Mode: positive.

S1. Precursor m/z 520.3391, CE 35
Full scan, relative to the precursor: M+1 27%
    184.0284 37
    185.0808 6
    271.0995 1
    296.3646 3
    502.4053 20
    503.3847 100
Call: Ion formula probably C26H51NO7P+. A better scan would help confirm this. Some main peaks are unassigned, so the spectrum may be mixed. tR 81.6 min.

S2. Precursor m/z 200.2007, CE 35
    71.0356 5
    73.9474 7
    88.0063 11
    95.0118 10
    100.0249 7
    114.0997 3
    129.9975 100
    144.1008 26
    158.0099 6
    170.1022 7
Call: Ion formula probably C12H26NO+. Some main peaks are unassigned, so the spectrum may be mixed. tR 81.6 min.

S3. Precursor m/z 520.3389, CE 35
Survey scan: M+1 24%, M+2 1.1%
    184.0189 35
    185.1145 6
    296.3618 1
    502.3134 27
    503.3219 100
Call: Ion formula probably C26H51NO7P+. A better scan would help confirm this. Some main peaks are unassigned, so the spectrum may be mixed. tR 81.6 min.

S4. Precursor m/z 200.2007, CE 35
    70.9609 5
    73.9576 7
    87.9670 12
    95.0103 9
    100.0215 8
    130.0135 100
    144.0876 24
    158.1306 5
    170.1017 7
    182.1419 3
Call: Ion formula probably C12H26NO+. Some main peaks are unassigned, so the spectrum may be mixed. tR 81.6 min.

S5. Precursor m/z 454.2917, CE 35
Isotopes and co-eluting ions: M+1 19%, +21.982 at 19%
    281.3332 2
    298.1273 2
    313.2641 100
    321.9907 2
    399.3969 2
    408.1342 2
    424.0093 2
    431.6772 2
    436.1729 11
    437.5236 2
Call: Tentatively the lipid LPA 18:1 (C21H41O7P, [M+NH4]+). A better scan would help confirm this. tR 81.7 min.

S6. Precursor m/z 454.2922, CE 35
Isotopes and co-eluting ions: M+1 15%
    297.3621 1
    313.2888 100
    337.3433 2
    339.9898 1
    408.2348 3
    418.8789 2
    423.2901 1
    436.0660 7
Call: Ion formula probably C21H45NO7P+. Likely class: Glycerophospholipids. tR 81.7 min.

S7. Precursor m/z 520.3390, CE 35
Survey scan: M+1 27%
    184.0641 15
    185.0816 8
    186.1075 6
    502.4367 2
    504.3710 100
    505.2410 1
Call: Ion formula probably C26H51NO7P+. A better scan would help confirm this. Some main peaks are unassigned, so the spectrum may be mixed. tR 81.7 min.

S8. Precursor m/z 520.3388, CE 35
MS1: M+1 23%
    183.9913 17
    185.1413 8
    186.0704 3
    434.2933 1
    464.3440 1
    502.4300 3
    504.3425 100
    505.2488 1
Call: Ion formula C26H51NO7P+; adduct and structure open. A better scan would help confirm this. tR 81.7 min.

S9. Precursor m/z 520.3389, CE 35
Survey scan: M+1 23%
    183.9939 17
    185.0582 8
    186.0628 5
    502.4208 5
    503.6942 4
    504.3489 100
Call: Ion formula C26H51NO7P+; adduct and structure open. A better scan would help confirm this. tR 81.7 min.

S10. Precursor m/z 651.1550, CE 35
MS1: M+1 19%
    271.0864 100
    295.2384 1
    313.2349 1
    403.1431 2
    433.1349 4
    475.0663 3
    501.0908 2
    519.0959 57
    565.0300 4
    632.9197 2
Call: Ion formula C29H31O17+; adduct and structure open. A better scan would help confirm this. Some main peaks are unassigned, so the spectrum may be mixed. tR 81.7 min.

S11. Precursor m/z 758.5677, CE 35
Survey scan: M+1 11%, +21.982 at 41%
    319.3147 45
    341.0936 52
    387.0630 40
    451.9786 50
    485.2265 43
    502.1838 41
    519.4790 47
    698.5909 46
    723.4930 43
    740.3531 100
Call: Ion formula probably C42H81NO8P+. Some main peaks are unassigned, so the spectrum may be mixed. tR 81.8 min.

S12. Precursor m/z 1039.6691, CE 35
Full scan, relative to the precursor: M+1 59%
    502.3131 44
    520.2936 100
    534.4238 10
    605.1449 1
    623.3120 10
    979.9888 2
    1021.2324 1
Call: Ion formula probably C52H101N2O14P2+. This ion alone may not settle the call. Some main peaks are unassigned, so the spectrum may be mixed. tR 81.8 min.

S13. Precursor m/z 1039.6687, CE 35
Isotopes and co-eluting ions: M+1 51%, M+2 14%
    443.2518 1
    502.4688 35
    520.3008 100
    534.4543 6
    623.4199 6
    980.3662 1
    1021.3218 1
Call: Ion formula probably C52H101N2O14P2+. This ion alone may not settle the call. Some main peaks are unassigned, so the spectrum may be mixed. tR 81.8 min.

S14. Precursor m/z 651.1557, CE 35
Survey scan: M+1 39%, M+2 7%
    271.0446 100 (C11H11O8+)
    276.9989 3
    321.0815 3
    403.2126 3
    433.2294 4
    475.1287 3
    501.0966 2
    519.0699 62
    565.2141 3
    633.5771 2
Call: Ion formula C29H31O17+; adduct and structure open. A better scan would help confirm this. tR 81.8 min.

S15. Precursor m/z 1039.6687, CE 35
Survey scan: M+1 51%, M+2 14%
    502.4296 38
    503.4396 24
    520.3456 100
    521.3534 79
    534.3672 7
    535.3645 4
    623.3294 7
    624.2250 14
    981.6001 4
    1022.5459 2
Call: Ion formula probably C52H101N2O14P2+. This ion alone may not settle the call. Some main peaks are unassigned, so the spectrum may be mixed. tR 81.8 min.

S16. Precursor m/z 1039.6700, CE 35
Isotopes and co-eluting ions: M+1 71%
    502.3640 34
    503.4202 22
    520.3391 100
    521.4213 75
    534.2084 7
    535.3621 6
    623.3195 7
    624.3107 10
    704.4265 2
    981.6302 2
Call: Ion formula probably C52H101N2O14P2+. This ion alone may not settle the call. Some main peaks are unassigned, so the spectrum may be mixed. tR 81.8 min.

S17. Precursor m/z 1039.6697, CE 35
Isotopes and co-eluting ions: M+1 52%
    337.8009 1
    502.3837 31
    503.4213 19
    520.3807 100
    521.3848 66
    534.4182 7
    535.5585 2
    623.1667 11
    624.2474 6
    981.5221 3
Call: Ion formula probably C52H101N2O14P2+. This ion alone may not settle the call. Some main peaks are unassigned, so the spectrum may be mixed. tR 81.9 min.

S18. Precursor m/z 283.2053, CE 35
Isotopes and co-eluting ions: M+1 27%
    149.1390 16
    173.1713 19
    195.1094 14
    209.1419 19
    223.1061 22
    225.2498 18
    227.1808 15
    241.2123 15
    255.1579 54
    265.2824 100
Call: No formula scored well. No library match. tR 82.1 min.

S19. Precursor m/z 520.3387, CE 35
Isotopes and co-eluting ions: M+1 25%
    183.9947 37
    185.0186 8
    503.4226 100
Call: Ion formula C26H51NO7P+; adduct and structure open. A better scan would help confirm this. Some main peaks are unassigned, so the spectrum may be mixed. tR 82.1 min.

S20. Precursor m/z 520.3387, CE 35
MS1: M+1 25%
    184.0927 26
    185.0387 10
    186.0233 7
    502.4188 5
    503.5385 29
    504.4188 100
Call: Ion formula C26H51NO7P+; adduct and structure open. A better scan would help confirm this. Some main peaks are unassigned, so the spectrum may be mixed. tR 82.1 min.

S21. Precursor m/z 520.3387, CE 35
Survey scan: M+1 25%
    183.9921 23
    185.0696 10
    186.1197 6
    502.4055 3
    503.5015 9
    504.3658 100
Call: Ion formula C26H51NO7P+; adduct and structure open. A better scan would help confirm this. Some main peaks are unassigned, so the spectrum may be mixed. tR 82.1 min.

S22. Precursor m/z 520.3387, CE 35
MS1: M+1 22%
    184.0301 18
    185.0854 7
    186.1208 5
    502.3486 4
    504.3089 100 (C25H47NO7P+)
    505.1188 1
Call: Tentatively the lipid LPC 18:2 (C26H50NO7P, [M+H]+). A better scan would help confirm this. tR 82.1 min.

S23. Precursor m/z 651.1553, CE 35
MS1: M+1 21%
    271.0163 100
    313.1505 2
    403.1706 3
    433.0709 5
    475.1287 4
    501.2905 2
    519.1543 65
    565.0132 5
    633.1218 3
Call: Ion formula C29H31O17+; adduct and structure open. A better scan would help confirm this. tR 82.2 min.

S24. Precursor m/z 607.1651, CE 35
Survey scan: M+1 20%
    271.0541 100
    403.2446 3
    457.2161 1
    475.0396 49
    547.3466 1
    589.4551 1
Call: Candidate ion formulas, none certain: C20H37N2O15P2+ (90% of fragment height). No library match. tR 82.2 min.

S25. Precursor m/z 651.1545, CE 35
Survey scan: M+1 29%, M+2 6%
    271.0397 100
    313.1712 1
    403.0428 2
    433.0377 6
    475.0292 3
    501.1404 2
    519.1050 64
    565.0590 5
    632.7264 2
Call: Ion formula C29H31O17+; adduct and structure open. A better scan would help confirm this. tR 82.2 min.

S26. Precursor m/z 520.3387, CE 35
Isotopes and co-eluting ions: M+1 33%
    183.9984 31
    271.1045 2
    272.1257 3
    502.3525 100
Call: Ion formula probably C26H51NO7P+. A better scan would help confirm this. Some main peaks are unassigned, so the spectrum may be mixed. tR 82.4 min.

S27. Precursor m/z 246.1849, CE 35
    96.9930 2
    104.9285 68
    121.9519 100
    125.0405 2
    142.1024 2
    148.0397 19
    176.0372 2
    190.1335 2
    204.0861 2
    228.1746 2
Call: Ion formula C16H24NO+; adduct and structure open. A better scan would help confirm this. Some main peaks are unassigned, so the spectrum may be mixed. tR 82.4 min.

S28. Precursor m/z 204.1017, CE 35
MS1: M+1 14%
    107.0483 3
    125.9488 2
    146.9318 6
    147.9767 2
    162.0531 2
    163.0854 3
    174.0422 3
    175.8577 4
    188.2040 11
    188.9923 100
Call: Ion formula C12H14NO2+; adduct and structure open. A better scan would help confirm this. Some main peaks are unassigned, so the spectrum may be mixed. tR 82.4 min.

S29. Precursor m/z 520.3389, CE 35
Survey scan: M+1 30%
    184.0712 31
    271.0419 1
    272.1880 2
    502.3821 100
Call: Ion formula probably C26H51NO7P+. A better scan would help confirm this. Some main peaks are unassigned, so the spectrum may be mixed. tR 82.4 min.

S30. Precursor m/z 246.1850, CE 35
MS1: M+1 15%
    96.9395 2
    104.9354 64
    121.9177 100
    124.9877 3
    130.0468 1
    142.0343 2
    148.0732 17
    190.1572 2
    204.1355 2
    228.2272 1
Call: Ion formula C16H24NO+; adduct and structure open. A better scan would help confirm this. Some main peaks are unassigned, so the spectrum may be mixed. tR 82.4 min.

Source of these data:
Listed for the study as a whole: Petroselinum crispum, blank sample
Instrument: LTQ-FT (Thermo Fisher Scientific)
Sample: treatment: greenhouse grown; tissue: shoot; cultivar: Paramount
Data set: LC-MS analysis of parsley
